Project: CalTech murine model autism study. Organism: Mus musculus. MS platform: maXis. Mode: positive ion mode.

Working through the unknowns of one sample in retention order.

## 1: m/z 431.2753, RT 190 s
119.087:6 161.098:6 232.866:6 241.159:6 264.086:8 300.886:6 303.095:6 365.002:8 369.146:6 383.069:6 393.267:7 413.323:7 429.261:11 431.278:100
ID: Best ion formula, uncertain: C24H40NaO5+. Another ion of the same compound would help confirm this.

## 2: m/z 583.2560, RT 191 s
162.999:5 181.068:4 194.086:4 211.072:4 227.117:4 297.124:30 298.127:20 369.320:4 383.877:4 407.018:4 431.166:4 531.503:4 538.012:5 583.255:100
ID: Best ion formula, uncertain: C33H35N4O6+.
Annotated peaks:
- m/z 583.255 precursor
- m/z 431.166 C30H23O3+
- m/z 298.127 C14H20NO6+
- m/z 297.124 C17H17N2O3+
- m/z 227.117 C14H15N2O+
- m/z 211.072 C9H11N2O4+
- m/z 162.999 C3H3N2O6+

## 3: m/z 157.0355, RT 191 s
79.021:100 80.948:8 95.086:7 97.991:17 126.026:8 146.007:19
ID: Ion formula C4H13O2S2+; adduct and structure open. A better scan would help confirm this.
Annotated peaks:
- m/z 79.021 C2H7OS+ (loss of C2H6OS)

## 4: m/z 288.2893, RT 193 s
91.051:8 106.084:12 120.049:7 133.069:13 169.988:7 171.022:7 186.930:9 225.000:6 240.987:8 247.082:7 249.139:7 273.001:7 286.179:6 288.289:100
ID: Best ion formula, uncertain: C17H38NO2+.

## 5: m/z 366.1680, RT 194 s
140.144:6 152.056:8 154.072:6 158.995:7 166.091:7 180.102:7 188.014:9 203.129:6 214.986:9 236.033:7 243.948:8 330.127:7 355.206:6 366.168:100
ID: Ion formula C20H25NNaO4+; adduct and structure open. Another ion of the same compound would help confirm this.

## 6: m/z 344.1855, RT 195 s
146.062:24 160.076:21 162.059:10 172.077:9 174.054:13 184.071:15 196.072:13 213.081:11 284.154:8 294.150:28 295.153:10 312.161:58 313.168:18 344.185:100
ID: Best ion formula, uncertain: C20H26NO4+.
Annotated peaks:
- m/z 344.185 precursor
- m/z 312.161 C19H22NO3+ (loss of CH4O)
- m/z 294.150 C19H20NO2+ (loss of CH6O2)
- m/z 174.054 C10H8NO2+
- m/z 160.076 C10H10NO+

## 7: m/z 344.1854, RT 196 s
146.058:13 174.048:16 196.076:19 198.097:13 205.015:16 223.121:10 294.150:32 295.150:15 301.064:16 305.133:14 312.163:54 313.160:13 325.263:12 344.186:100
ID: Best ion formula, uncertain: C20H26NO4+.

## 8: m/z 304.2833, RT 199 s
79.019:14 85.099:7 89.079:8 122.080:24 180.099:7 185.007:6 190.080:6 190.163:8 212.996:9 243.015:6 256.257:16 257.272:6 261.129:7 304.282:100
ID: Best ion formula, uncertain: C17H38NO3+. A better scan would help confirm this.
